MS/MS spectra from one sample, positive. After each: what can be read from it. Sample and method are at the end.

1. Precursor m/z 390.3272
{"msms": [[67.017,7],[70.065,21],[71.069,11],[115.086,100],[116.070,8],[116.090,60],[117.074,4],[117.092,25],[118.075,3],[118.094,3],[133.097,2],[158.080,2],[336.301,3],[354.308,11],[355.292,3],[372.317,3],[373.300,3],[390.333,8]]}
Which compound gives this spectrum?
Mass differences fit 2 H2O to 354.308. By mass alone: 116.070 C5H10NO2+, 115.086 C5H11N2O+, 70.065 C4H8N+. No confident formula. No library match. Retention 17.0 min.

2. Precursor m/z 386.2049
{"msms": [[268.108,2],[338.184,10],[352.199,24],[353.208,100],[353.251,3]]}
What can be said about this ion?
Formula candidates: C17H34NNaO5P+ (score 0.09, explains 75%). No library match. Retention 17.1 min.

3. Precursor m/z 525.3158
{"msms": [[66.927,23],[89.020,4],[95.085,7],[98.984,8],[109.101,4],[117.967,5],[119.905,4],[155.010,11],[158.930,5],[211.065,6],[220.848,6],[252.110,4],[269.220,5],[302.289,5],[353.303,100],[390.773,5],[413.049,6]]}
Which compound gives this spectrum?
A weak lead: LPG 19:1, C25H49O9P, [M+H]+. Retention 17.1 min.

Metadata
Species: Pseudovibrio ascidiaceicola
Instrument: Q Exactive Plus
Preparation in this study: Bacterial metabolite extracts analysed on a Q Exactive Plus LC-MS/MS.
Material: bacterial metabolite extract
Setting: Wadden Sea isolate
Data set: microbeMASST submission MPI Bremen
Repository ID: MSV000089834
